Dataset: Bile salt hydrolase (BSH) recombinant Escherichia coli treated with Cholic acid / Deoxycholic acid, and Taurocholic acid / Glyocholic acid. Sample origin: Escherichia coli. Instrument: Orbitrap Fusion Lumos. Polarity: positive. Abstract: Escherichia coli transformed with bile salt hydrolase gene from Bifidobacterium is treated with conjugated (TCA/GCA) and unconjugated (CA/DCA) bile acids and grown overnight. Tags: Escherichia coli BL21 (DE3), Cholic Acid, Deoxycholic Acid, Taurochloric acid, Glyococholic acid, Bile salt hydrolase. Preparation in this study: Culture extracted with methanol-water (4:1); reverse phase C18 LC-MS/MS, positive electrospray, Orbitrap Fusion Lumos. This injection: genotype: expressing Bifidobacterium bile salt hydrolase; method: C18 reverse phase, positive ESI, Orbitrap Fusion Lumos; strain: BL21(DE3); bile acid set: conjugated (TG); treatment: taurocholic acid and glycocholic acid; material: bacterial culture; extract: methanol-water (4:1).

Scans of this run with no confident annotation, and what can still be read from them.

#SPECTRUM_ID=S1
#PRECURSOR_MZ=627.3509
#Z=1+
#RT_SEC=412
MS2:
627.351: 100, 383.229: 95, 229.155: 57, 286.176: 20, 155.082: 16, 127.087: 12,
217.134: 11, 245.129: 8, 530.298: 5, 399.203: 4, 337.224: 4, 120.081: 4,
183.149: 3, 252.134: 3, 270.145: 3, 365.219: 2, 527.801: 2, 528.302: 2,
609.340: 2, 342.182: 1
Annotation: [M+H]+ of C32H46N6O7; a weak lead is Isoleucine, L-prolyl-phenylalanyl-prolylglycyl-prolyl-, CCC(C)C(NC(=O)C1CCCN1C(=O)CNC(=O)C1CCCN1C(=O)C(Cc1ccccc1)NC(=O)C1CCCN1)C(=O)O or something close to it.
Possible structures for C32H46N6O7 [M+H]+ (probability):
  Isoleucine, L-prolyl-phenylalanyl-prolylglycyl-prolyl-, CCC(C)C(NC(=O)C1CCCN1C(=O)CNC(=O)C1CCCN1C(=O)C(Cc1ccccc1)NC(=O)C1CCCN1)C(=O)O 0.54
  CC(C)CC(NC(=O)C1CCCN1C(=O)CNC(=O)C1CCCN1C(=O)C(Cc1ccccc1)NC(=O)C1CCCN1)C(=O)O (in silico) 0.03
  something else 0.43
Peak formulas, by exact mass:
  627.351 precursor
  530.298 C27H40N5O6+ loss of C5H7NO
  399.203 C21H27N4O4+
  383.229 C18H31N4O5+
  337.224 C17H29N4O3+
  286.176 C13H24N3O4+
  245.129 C14H17N2O2+
  229.155 C11H21N2O3+
  217.134 C13H17N2O+
  155.082 C7H11N2O2+
  127.087 C6H11N2O+
  120.081 C8H10N+

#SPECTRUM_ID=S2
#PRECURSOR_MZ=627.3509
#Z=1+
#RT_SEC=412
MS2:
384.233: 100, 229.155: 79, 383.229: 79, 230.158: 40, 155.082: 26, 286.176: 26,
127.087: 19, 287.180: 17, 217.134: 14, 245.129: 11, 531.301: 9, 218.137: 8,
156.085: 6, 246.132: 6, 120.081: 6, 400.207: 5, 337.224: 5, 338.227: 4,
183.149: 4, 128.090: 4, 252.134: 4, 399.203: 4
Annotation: [M+H]+ of C32H46N6O7; a weak lead is Isoleucine, L-prolyl-phenylalanyl-prolylglycyl-prolyl-, CCC(C)C(NC(=O)C1CCCN1C(=O)CNC(=O)C1CCCN1C(=O)C(Cc1ccccc1)NC(=O)C1CCCN1)C(=O)O or something close to it.
Possible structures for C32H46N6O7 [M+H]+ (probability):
  Isoleucine, L-prolyl-phenylalanyl-prolylglycyl-prolyl-, CCC(C)C(NC(=O)C1CCCN1C(=O)CNC(=O)C1CCCN1C(=O)C(Cc1ccccc1)NC(=O)C1CCCN1)C(=O)O 0.66
  something else 0.34
Peak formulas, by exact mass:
  384.233 C27H30NO+
  383.229 C18H31N4O5+
  337.224 C17H29N4O3+
  287.180 C22H23+
  286.176 C13H24N3O4+
  245.129 C14H17N2O2+
  229.155 C11H21N2O3+
  217.134 C13H17N2O+
  183.149 C10H19N2O+
  155.082 C7H11N2O2+
  127.087 C6H11N2O+
  120.081 C8H10N+

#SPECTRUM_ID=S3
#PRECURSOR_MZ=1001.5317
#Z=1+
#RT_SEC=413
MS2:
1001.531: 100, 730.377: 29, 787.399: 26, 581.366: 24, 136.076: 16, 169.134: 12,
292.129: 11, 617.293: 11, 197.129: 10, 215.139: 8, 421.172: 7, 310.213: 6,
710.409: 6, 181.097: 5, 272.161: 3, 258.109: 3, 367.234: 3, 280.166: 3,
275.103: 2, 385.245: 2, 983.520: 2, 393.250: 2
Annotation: [M+H]+ of C47H72N10O14; a weak lead is CC(C)CC(NC(=O)C(NC(=O)C1CCCN1C(=O)C(CCC(=O)O)NC(=O)C(CCC(N)=O)NC(=O)C(N)Cc1ccc(O)cc1)C(C)C)C(=O)NCC(=O)N1CCCC1C(=O)NC(C(=O)O)C(C)C or something close to it.
Possible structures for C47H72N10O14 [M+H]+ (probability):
  CC(C)CC(NC(=O)C(NC(=O)C1CCCN1C(=O)C(CCC(=O)O)NC(=O)C(CCC(N)=O)NC(=O)C(N)Cc1ccc(O)cc1)C(C)C)C(=O)NCC(=O)N1CCCC1C(=O)NC(C(=O)O)C(C)C 0.37
  something else 0.63
Peak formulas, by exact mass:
  1001.531 precursor
  983.520 C47H71N10O13+ loss of H2O
  310.213 C16H28N3O3+
  292.129 C14H18N3O4+
  280.166 C14H22N3O3+
  275.103 C14H15N2O4+
  272.161 C12H22N3O4+
  258.109 C10H16N3O5+
  215.139 C10H19N2O3+
  197.129 C10H17N2O2+
  181.097 C9H13N2O2+
  169.134 C9H17N2O+
  136.076 C8H10NO+

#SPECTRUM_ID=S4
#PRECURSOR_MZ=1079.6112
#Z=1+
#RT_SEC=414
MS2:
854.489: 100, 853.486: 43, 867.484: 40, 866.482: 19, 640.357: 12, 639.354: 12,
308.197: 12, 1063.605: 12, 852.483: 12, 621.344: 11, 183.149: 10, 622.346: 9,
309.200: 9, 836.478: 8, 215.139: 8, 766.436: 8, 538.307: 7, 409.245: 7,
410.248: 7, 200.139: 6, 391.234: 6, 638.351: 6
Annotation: Best ion formula, uncertain: C49H83N12O15+.
Peak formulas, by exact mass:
  308.197 C16H26N3O3+
  215.139 C10H19N2O3+
  200.139 C9H18N3O2+
  183.149 C10H19N2O+

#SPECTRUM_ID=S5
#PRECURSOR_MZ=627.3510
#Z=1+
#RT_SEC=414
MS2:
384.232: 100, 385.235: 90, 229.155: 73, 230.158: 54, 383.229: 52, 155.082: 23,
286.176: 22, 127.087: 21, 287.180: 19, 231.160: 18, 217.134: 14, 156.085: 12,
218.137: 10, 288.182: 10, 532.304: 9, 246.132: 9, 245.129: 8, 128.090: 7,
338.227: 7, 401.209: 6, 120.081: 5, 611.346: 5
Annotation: [M+H]+ of C32H46N6O7; a weak lead is Isoleucine, L-prolyl-phenylalanyl-prolylglycyl-prolyl-, CCC(C)C(NC(=O)C1CCCN1C(=O)CNC(=O)C1CCCN1C(=O)C(Cc1ccccc1)NC(=O)C1CCCN1)C(=O)O or something close to it.
Possible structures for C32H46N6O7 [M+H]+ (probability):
  Isoleucine, L-prolyl-phenylalanyl-prolylglycyl-prolyl-, CCC(C)C(NC(=O)C1CCCN1C(=O)CNC(=O)C1CCCN1C(=O)C(Cc1ccccc1)NC(=O)C1CCCN1)C(=O)O 0.63
  something else 0.37
Peak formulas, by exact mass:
  385.235 C20H29N6O2+
  384.232 C27H30NO+
  383.229 C18H31N4O5+
  288.182 C15H22N5O+
  287.180 C22H23+
  286.176 C13H24N3O4+
  245.129 C14H17N2O2+
  229.155 C11H21N2O3+
  217.134 C13H17N2O+
  155.082 C7H11N2O2+
  127.087 C6H11N2O+
  120.081 C8H10N+

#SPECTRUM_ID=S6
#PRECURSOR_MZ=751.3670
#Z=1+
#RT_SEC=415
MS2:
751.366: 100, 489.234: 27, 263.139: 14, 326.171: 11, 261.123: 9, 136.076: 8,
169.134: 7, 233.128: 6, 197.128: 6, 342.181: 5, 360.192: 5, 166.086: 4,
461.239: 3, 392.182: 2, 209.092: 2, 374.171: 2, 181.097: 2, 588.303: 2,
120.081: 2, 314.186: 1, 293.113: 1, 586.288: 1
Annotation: [M+H]+ of C38H50N6O10; probably CC(C)C(NC(=O)C1CCCN1C(=O)C(N)Cc1ccc(O)cc1)C(=O)NC(CCC(=O)O)C(=O)N1CCCC1C(=O)NC(Cc1ccccc1)C(=O)O or a near isomer.
Possible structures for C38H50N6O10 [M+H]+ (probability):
  CC(C)C(NC(=O)C1CCCN1C(=O)C(N)Cc1ccc(O)cc1)C(=O)NC(CCC(=O)O)C(=O)N1CCCC1C(=O)NC(Cc1ccccc1)C(=O)O 0.79
  something else 0.21
Peak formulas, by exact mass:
  751.366 precursor
  588.303 C29H42N5O8+ loss of C9H9NO2
  489.234 C24H33N4O7+
  461.239 C23H33N4O6+
  392.182 C19H26N3O6+
  374.171 C19H24N3O5+
  360.192 C19H26N3O4+
  342.181 C19H24N3O3+
  326.171 C15H24N3O5+
  263.139 C14H19N2O3+
  261.123 C14H17N2O3+
  233.128 C13H17N2O2+
  209.092 C10H13N2O3+
  197.128 C10H17N2O2+
  181.097 C9H13N2O2+
  169.134 C9H17N2O+
  166.086 C9H12NO2+
  136.076 C8H10NO+
  120.081 C8H10N+

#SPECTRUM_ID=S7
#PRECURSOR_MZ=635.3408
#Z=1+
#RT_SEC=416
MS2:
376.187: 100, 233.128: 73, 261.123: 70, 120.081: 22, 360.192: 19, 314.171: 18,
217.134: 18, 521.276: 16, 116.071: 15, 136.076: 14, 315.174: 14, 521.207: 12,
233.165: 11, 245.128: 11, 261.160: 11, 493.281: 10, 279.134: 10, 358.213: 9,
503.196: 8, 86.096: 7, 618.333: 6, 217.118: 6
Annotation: Ion C30H47N6O9+, likely [M+H]+ of C30H46N6O9; structure open. A better scan would help confirm this.
Possible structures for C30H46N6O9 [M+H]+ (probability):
  CC(C)CC(NC(=O)C1CCCN1C(=O)C1CCC(=O)N1)C(=O)N1CCCC1C(=O)N1CCCC1C(=O)NC(C(=O)O)C(C)O (in silico) 0.11
  something else 0.89
Peak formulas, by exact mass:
  521.276 C29H37N4O5+ loss of CH10N2O4
  493.281 C28H37N4O4+ loss of C2H10N2O5
  376.187 C19H26N3O5+
  360.192 C19H26N3O4+
  358.213 C20H28N3O3+
  315.174 C23H23O+
  314.171 C14H24N3O5+
  279.134 C14H19N2O4+
  261.160 C15H21N2O2+
  261.123 C14H17N2O3+
  245.128 C14H17N2O2+
  233.165 C14H21N2O+
  233.128 C13H17N2O2+
  217.134 C13H17N2O+
  217.118 C9H17N2O4+
  136.076 C8H10NO+
  120.081 C8H10N+
  116.071 C5H10NO2+
  86.096 C5H12N+

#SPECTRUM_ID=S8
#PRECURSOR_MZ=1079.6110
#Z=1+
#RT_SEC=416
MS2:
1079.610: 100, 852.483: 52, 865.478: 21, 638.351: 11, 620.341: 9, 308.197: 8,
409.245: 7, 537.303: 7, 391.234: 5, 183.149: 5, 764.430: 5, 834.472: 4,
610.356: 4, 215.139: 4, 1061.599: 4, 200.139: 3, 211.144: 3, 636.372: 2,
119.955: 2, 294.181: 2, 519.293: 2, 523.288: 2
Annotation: Ion C49H83N12O15+, likely [M+H]+ of C49H82N12O15; structure open.
Possible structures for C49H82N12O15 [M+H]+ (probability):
  CCC(C)C(NC(=O)C(N)CC(N)=O)C(=O)N1CCCC1C(=O)N1CCCC1C(=O)NC(CC(C)C)C(=O)NC(C(=O)NC(CCC(N)=O)C(=O)NC(C(=O)N1CCCC1C(=O)NC(C(=O)O)C(C)C)C(C)O)C(C)O 0.22
  something else 0.78
Peak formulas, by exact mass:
  1079.610 precursor
  1061.599 C49H81N12O14+ loss of H2O
  308.197 C16H26N3O3+
  294.181 C15H24N3O3+
  215.139 C10H19N2O3+
  211.144 C11H19N2O2+
  200.139 C9H18N3O2+
  183.149 C10H19N2O+

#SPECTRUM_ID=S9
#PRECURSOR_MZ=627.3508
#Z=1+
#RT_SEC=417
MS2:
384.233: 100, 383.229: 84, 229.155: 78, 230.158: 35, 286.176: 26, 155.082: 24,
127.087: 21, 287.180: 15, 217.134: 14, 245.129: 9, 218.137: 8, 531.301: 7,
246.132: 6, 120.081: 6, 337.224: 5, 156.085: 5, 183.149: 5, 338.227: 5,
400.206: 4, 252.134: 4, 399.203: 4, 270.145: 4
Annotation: [M+H]+ of C32H46N6O7; a weak lead is Isoleucine, L-prolyl-phenylalanyl-prolylglycyl-prolyl-, CCC(C)C(NC(=O)C1CCCN1C(=O)CNC(=O)C1CCCN1C(=O)C(Cc1ccccc1)NC(=O)C1CCCN1)C(=O)O or something close to it.
Possible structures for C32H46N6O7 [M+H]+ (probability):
  Isoleucine, L-prolyl-phenylalanyl-prolylglycyl-prolyl-, CCC(C)C(NC(=O)C1CCCN1C(=O)CNC(=O)C1CCCN1C(=O)C(Cc1ccccc1)NC(=O)C1CCCN1)C(=O)O 0.66
  something else 0.34
Peak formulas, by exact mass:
  384.233 C27H30NO+
  383.229 C18H31N4O5+
  337.224 C17H29N4O3+
  287.180 C22H23+
  286.176 C13H24N3O4+
  252.134 C12H18N3O3+
  245.129 C14H17N2O2+
  229.155 C11H21N2O3+
  217.134 C13H17N2O+
  183.149 C10H19N2O+
  155.082 C7H11N2O2+
  127.087 C6H11N2O+
  120.081 C8H10N+

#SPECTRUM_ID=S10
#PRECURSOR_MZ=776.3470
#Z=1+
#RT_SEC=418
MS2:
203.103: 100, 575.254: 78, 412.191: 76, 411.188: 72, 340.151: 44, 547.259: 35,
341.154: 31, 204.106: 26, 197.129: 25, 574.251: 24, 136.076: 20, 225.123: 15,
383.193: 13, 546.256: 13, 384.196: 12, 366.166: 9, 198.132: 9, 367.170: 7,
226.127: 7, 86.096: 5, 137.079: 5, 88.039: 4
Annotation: Ion C35H50N7O13+, likely [M+H]+ of C35H49N7O13; structure open.
Peak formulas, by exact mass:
  574.251 C27H36N5O9+
  546.256 C26H36N5O8+
  412.191 C27H26NO3+
  411.188 C18H27N4O7+
  384.196 C26H26NO2+
  383.193 C17H27N4O6+
  367.170 C26H23O2+
  341.154 C24H21O2+
  225.123 C11H17N2O3+
  203.103 C8H15N2O4+
  197.129 C10H17N2O2+
  136.076 C8H10NO+
  88.039 C3H6NO2+
  86.096 C5H12N+

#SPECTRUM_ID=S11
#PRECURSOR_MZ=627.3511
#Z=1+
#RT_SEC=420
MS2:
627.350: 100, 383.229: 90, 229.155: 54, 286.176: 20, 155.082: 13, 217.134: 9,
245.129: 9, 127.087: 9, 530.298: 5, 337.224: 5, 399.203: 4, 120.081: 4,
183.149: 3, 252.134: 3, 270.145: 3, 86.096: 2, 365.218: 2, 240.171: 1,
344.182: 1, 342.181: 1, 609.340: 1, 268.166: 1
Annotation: [M+H]+ of C32H46N6O7; a weak lead is Isoleucine, L-prolyl-phenylalanyl-prolylglycyl-prolyl-, CCC(C)C(NC(=O)C1CCCN1C(=O)CNC(=O)C1CCCN1C(=O)C(Cc1ccccc1)NC(=O)C1CCCN1)C(=O)O or something close to it. Likely class: Polypeptides.
Possible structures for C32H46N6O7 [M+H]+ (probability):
  Isoleucine, L-prolyl-phenylalanyl-prolylglycyl-prolyl-, CCC(C)C(NC(=O)C1CCCN1C(=O)CNC(=O)C1CCCN1C(=O)C(Cc1ccccc1)NC(=O)C1CCCN1)C(=O)O 0.54
  CC(C)CC(NC(=O)C1CCCN1C(=O)CNC(=O)C1CCCN1C(=O)C(Cc1ccccc1)NC(=O)C1CCCN1)C(=O)O (in silico) 0.03
  something else 0.43
Peak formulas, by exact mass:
  627.350 precursor
  530.298 C27H40N5O6+ loss of C5H7NO
  399.203 C21H27N4O4+
  383.229 C18H31N4O5+
  337.224 C17H29N4O3+
  286.176 C13H24N3O4+
  245.129 C14H17N2O2+
  229.155 C11H21N2O3+
  217.134 C13H17N2O+
  155.082 C7H11N2O2+
  127.087 C6H11N2O+
  120.081 C8H10N+

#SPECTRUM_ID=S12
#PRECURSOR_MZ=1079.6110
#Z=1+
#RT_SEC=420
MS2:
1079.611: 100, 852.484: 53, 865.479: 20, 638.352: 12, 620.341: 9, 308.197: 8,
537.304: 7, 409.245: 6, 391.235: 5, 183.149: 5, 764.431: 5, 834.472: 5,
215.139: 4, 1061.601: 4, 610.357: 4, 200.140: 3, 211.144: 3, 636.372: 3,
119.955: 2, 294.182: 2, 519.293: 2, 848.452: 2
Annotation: Ion C49H83N12O15+, likely [M+H]+ of C49H82N12O15; structure open.
Possible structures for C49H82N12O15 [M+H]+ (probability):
  CCC(C)C(NC(=O)C(N)CC(N)=O)C(=O)N1CCCC1C(=O)N1CCCC1C(=O)NC(CC(C)C)C(=O)NC(C(=O)NC(CCC(N)=O)C(=O)NC(C(=O)N1CCCC1C(=O)NC(C(=O)O)C(C)C)C(C)O)C(C)O 0.22
  something else 0.78
Peak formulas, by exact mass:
  1079.611 precursor
  1061.601 C49H81N12O14+ loss of H2O
  308.197 C16H26N3O3+
  294.182 C15H24N3O3+
  215.139 C10H19N2O3+
  211.144 C11H19N2O2+
  200.140 C9H18N3O2+
  183.149 C10H19N2O+

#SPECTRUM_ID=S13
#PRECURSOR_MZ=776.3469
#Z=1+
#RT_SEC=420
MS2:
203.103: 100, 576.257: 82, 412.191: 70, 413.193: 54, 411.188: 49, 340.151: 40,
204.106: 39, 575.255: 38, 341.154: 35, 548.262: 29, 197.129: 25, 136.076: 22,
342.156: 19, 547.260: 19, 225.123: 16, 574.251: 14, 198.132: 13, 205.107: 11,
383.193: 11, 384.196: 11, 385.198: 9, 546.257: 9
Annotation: Ion C35H50N7O13+, likely [M+H]+ of C35H49N7O13; structure open.
Peak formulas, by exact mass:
  575.255 C24H39N4O12+
  574.251 C27H36N5O9+
  548.262 C28H34N7O5+
  413.193 C20H25N6O4+
  412.191 C27H26NO3+
  411.188 C18H27N4O7+
  385.198 C19H25N6O3+
  384.196 C26H26NO2+
  383.193 C17H27N4O6+
  342.156 C17H20N5O3+
  341.154 C24H21O2+
  225.123 C11H17N2O3+
  203.103 C8H15N2O4+
  197.129 C10H17N2O2+
  136.076 C8H10NO+

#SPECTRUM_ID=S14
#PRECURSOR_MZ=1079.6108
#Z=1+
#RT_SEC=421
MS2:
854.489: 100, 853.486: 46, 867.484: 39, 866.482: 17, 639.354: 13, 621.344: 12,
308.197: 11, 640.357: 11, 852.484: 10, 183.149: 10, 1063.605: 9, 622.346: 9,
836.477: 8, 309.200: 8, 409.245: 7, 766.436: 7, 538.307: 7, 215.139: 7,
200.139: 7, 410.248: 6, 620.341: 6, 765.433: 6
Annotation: Best ion formula, uncertain: C49H83N12O15+.
Peak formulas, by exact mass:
  836.477 C40H66N7O12+
  410.248 C29H32NO+
  308.197 C16H26N3O3+
  215.139 C10H19N2O3+
  200.139 C9H18N3O2+
  183.149 C10H19N2O+

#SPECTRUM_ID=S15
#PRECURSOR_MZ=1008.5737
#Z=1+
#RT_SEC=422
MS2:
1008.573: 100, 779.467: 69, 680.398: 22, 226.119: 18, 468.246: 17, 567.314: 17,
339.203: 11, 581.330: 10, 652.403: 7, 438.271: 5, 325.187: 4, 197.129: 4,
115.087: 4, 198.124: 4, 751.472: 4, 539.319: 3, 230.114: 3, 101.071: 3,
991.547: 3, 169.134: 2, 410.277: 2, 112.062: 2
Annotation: [M+H]+ of C46H77N11O14; a weak lead is CCC(C)C(NC(=O)C(CCC(=O)O)NC(=O)C(CC(C)C)NC(=O)C(CCC(N)=O)NC(=O)C1CCCN1C(=O)C(N)C(C)C)C(=O)NC(C(=O)N1CCCC1C(=O)NC(CC(N)=O)C(=O)O)C(C)C or something close to it.
Possible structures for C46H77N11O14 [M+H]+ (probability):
  CCC(C)C(NC(=O)C(CCC(=O)O)NC(=O)C(CC(C)C)NC(=O)C(CCC(N)=O)NC(=O)C1CCCN1C(=O)C(N)C(C)C)C(=O)NC(C(=O)N1CCCC1C(=O)NC(CC(N)=O)C(=O)O)C(C)C 0.18
  something else 0.82
Peak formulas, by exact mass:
  1008.573 precursor
  325.187 C15H25N4O4+
  230.114 C9H16N3O4+
  226.119 C10H16N3O3+
  198.124 C9H16N3O2+
  197.129 C10H17N2O2+
  115.087 C5H11N2O+
  101.071 C4H9N2O+
